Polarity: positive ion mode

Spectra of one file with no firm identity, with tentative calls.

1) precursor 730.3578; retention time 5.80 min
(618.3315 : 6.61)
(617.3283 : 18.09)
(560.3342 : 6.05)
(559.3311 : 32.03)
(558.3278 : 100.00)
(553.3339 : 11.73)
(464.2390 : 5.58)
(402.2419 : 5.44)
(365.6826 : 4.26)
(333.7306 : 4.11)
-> The ion is C35H52N7O8S+. This scan alone may not settle the call.

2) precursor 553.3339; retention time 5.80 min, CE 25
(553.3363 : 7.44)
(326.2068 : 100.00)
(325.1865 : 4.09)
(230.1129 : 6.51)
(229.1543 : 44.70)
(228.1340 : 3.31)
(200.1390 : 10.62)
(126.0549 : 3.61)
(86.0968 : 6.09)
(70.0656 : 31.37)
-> By mass alone: 86.0968 C5H12N+, 70.0656 C4H8N+.

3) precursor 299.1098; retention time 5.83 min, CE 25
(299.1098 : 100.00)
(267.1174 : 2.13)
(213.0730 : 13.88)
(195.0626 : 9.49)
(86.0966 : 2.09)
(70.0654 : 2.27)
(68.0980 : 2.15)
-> By mass alone: 86.0966 C5H12N+, 70.0654 C4H8N+.

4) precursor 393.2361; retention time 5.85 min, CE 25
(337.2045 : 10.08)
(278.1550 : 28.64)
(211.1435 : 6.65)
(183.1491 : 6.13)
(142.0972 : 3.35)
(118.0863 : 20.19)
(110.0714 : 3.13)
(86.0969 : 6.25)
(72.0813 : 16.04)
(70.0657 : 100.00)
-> By mass alone: 118.0863 C5H12NO2+, 86.0969 C5H12N+, 72.0813 C4H10N+.

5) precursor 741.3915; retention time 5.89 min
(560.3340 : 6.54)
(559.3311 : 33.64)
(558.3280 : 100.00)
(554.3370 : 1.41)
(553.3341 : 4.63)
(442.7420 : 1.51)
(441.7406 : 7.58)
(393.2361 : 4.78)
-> Ion C36H53N8O9+, likely [M+H]+ of C36H52N8O9; structure open. This scan alone may not settle the call. Confidence 0.90.
Possible structures for C36H52N8O9 [M+H]+ (probability): CCC(C)C(NC(=O)C1CCCN1C(=O)CNC(=O)C1CCCN1C(=O)C(N)Cc1ccccc1)C(=O)N1CCCC1C(=O)NC(CC(N)=O)C(=O)O (0.35) | none of these (0.65)
Peak formulas, by exact mass: 393.2361: C17H29N8O3+ | 553.3341: C26H45N6O7+ | 558.3280: C29H44N5O6+

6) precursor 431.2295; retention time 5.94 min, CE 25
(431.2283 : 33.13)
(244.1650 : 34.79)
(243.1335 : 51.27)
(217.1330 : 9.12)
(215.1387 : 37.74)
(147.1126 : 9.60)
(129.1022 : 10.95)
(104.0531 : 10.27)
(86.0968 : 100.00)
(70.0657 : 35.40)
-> By mass alone: 147.1126 C6H15N2O2+, 129.1022 C6H13N2O+, 86.0968 C5H12N+.

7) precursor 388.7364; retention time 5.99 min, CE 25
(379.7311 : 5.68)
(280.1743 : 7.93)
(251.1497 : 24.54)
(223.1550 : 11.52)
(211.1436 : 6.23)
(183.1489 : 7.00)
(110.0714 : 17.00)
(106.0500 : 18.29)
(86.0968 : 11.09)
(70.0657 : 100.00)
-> By mass alone: 110.0714 C5H8N3+, 106.0500 C3H8NO3+, 86.0968 C5H12N+.

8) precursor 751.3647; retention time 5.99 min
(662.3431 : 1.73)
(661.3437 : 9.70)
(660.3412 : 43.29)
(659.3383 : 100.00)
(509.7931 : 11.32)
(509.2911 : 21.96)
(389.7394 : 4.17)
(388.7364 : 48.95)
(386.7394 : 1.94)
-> [M+H]+ of C38H50N6O10; a weak lead is CC(C)C(NC(=O)C1CCCN1C(=O)C(N)Cc1ccc(O)cc1)C(=O)NC(CCC(=O)O)C(=O)N1CCCC1C(=O)NC(Cc1ccccc1)C(=O)O or something close to it. This scan alone may not settle the call. Confidence 0.58.
Possible structures for C38H50N6O10 [M+H]+ (probability): CC(C)C(NC(=O)C1CCCN1C(=O)C(N)Cc1ccc(O)cc1)C(=O)NC(CCC(=O)O)C(=O)N1CCCC1C(=O)NC(Cc1ccccc1)C(=O)O (0.58) | none of these (0.42)
Peak formulas, by exact mass: 659.3383: C32H47N6O9+ loss of C6H4O

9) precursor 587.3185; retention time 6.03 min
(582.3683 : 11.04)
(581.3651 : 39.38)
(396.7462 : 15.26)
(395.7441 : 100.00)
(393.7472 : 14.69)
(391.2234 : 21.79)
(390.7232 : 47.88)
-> The ion is C29H43N6O7+. This scan alone may not settle the call. Much of the strong signal is not assigned to this ion.

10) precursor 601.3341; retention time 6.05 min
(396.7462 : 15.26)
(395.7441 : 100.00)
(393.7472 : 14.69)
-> The ion is C30H45N6O7+. This scan alone may not settle the call. Much of the strong signal is not assigned to this ion.

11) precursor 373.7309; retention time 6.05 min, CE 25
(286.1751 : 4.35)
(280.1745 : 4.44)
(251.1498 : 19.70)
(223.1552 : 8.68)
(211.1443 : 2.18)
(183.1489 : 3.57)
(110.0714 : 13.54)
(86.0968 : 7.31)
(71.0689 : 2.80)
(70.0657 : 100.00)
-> By mass alone: 110.0714 C5H8N3+, 86.0968 C5H12N+.

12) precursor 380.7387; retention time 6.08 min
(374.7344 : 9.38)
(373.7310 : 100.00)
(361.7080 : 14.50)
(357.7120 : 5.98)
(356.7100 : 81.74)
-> Likely inorganic or metal-containing ion. Confidence 0.65.

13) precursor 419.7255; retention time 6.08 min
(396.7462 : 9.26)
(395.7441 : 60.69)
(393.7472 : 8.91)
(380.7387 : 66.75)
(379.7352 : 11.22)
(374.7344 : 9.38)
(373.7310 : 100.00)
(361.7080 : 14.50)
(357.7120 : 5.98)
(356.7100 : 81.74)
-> Likely inorganic or metal-containing ion. Confidence 0.65.

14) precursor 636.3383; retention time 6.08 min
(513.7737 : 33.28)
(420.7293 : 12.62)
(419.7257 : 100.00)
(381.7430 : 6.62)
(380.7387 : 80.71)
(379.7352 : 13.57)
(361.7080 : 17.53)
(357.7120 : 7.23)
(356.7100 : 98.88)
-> The ion is C34H46N5O7+. This scan alone may not settle the call. Much of the strong signal is not assigned to this ion.

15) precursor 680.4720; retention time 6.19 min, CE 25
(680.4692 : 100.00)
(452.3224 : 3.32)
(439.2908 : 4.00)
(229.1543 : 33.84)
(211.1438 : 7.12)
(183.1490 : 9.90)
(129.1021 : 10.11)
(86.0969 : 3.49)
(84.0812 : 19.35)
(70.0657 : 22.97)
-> By mass alone: 129.1021 C6H13N2O+, 86.0969 C5H12N+, 84.0812 C5H10N+.

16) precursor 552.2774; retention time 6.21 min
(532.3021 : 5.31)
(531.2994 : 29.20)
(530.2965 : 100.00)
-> The ion is C27H39N5NaO6+. This scan alone may not settle the call. Much of the strong signal is not assigned to this ion.

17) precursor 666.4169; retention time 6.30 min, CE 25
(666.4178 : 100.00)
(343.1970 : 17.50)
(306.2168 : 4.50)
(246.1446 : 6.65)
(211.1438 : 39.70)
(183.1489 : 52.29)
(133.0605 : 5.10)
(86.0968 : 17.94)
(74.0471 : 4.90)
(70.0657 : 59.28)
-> Ion formula probably C32H56N7O8+. Confidence 0.51.
Peak formulas, by exact mass: 70.0657: C4H8N+ | 86.0968: C5H12N+ | 133.0605: C4H9N2O3+ | 183.1489: C10H19N2O+ | 211.1438: C11H19N2O2+ | 246.1446: C10H20N3O4+ | 343.1970: C15H27N4O5+ | 666.4178: precursor

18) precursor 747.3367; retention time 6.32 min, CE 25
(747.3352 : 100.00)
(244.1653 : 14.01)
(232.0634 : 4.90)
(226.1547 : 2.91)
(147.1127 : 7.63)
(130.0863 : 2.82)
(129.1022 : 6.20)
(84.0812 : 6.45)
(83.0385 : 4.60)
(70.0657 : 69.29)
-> Ion formula probably C35H51N6O10S+. Confidence 0.59.
Peak formulas, by exact mass: 70.0657: C4H8N+ | 84.0812: C5H10N+ | 129.1022: C6H13N2O+ | 130.0863: C6H12NO2+ | 147.1127: C6H15N2O2+ | 226.1547: C11H20N3O2+ | 232.0634: C9H14NO4S+ | 244.1653: C11H22N3O3+ | 747.3352: precursor

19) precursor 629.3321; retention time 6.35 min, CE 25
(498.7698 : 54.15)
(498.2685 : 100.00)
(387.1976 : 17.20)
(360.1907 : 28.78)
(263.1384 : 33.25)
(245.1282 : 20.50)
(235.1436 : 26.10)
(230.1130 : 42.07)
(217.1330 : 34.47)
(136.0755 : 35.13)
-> By mass alone: 136.0755 C8H10NO+.

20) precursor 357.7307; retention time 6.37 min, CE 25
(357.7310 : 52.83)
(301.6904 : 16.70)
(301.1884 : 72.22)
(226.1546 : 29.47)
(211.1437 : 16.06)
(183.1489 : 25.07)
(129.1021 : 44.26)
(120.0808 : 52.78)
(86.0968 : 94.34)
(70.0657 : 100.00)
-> By mass alone: 129.1021 C6H13N2O+, 120.0808 C8H10N+, 86.0968 C5H12N+.

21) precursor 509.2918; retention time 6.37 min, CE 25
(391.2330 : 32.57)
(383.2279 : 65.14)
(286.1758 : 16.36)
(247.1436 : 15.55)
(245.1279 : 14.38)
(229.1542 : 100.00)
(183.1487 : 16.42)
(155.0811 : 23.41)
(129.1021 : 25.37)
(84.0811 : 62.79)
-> Candidate ion formulas, none certain: C20H41N6O9+ (85% of fragment height). By mass alone: 155.0811 C7H11N2O2+, 129.1021 C6H13N2O+, 84.0811 C5H10N+.

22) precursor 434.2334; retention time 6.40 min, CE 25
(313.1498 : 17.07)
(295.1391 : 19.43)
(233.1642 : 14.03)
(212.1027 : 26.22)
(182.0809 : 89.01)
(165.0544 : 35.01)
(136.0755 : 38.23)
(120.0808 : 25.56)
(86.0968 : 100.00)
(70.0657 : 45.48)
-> By mass alone: 136.0755 C8H10NO+, 120.0808 C8H10N+, 86.0968 C5H12N+.

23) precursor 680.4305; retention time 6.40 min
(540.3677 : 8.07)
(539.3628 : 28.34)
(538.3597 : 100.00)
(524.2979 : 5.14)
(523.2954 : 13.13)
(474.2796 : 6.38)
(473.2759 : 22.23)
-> Ion formula probably C33H58N7O8+. This ion alone may not settle the call. Confidence 0.68.
Peak formulas, by exact mass: 473.2759: C25H37N4O5+ | 538.3597: C27H48N5O6+

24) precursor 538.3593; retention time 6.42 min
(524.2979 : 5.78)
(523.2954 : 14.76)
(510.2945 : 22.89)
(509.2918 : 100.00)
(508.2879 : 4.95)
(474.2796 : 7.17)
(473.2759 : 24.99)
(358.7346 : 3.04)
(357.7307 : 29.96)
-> The ion is C27H48N5O6+. This scan alone may not settle the call. Much of the strong signal is not assigned to this ion.

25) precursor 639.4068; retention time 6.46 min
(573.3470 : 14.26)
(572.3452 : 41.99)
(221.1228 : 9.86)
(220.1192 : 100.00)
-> Ion C31H55N6O8+, likely [M+H]+ of C31H54N6O8; structure open. This scan alone may not settle the call. Confidence 0.93.
Peak formulas, by exact mass: 220.1192: C10H14N5O+ | 572.3452: C30H46N5O6+ loss of CH9NO2

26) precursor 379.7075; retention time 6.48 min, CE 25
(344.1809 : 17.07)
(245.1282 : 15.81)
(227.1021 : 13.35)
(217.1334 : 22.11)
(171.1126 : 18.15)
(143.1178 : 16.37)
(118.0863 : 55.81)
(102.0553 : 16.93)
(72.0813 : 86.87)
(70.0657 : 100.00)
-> By mass alone: 171.1126 C8H15N2O2+, 143.1178 C7H15N2O+, 118.0863 C5H12NO2+, 102.0553 C4H8NO2+.

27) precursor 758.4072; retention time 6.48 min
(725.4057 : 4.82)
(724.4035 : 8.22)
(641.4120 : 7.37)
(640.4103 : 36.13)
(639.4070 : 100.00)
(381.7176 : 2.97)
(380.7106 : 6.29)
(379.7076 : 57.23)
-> The ion is C37H56N7O10+. This scan alone may not settle the call.

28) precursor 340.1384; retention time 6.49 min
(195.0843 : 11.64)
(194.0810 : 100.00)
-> The ion is C16H22NO7+. This scan alone may not settle the call. Confidence 0.95.
Peak formulas, by exact mass: 194.0810: C10H12NO3+

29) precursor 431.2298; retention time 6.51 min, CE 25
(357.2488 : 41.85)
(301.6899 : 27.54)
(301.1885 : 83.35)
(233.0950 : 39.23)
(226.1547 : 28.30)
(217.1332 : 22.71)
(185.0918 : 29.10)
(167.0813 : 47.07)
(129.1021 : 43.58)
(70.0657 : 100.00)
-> By mass alone: 167.0813 C8H11N2O2+, 129.1021 C6H13N2O+.

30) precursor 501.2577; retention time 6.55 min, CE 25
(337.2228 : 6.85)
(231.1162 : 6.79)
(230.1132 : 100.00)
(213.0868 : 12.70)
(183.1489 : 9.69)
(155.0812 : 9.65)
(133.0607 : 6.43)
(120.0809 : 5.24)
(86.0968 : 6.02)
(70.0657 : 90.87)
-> By mass alone: 155.0812 C7H11N2O2+, 120.0809 C8H10N+, 86.0968 C5H12N+.
